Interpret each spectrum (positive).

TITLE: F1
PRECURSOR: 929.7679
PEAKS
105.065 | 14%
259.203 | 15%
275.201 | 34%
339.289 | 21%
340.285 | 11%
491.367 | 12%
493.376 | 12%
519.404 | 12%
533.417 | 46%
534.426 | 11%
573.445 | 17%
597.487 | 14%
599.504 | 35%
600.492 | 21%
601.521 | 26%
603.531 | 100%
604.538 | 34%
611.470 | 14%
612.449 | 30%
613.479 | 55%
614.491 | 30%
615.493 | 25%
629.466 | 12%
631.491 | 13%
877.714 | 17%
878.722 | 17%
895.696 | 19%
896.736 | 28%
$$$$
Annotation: Small ions: 105.065 C3H9N2O2+. No confident formula. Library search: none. Eluted at 380 s. Collision energy 20.

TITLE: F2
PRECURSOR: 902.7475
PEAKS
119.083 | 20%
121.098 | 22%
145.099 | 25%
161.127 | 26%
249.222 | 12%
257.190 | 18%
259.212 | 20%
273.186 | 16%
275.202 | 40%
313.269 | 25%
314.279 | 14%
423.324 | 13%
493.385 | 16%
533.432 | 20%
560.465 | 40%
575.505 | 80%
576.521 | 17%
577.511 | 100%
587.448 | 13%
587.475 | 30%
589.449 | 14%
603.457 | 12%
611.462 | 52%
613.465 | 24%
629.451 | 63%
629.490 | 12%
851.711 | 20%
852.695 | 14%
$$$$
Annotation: Composition C55H100NO8+; not identified further. Eluted at 380 s. Collision energy 20.

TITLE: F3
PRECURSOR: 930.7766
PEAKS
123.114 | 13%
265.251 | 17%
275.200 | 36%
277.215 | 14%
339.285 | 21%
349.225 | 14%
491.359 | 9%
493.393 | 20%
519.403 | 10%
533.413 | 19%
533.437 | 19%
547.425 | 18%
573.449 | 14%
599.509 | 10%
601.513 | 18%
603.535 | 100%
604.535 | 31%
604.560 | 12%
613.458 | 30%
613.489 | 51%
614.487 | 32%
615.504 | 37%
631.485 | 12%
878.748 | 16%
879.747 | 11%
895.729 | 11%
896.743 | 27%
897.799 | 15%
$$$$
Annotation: Tentative composition C57H104NO8+. Eluted at 381 s. Collision energy 20.
Assigned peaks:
  896.743: C57H100O7+•
  878.748: C53H100NO8+ (loss of C4H4)
  631.485: C38H65NO6+•
  614.487: C39H66O5+•
  613.458: C34H63NO8+•
  604.560: C43H72O+•
  603.535: C39H71O4+
  573.449: C36H61O5+
  547.425: C33H57NO5+•
  519.403: C32H55O5+
  493.393: C33H51NO2+•
  491.359: C26H51O8+
  349.225: C20H31NO4+•
  277.215: C18H29O2+
  275.200: C18H27O2+
  265.251: C18H33O+

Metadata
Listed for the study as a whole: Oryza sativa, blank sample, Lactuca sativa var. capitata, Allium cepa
Instrument: Waters Xevo G2 Q-Tof
This injection: organism: Cucurbita maxima; tissue: fruit storage parenchyma(fruit flesh)
Project: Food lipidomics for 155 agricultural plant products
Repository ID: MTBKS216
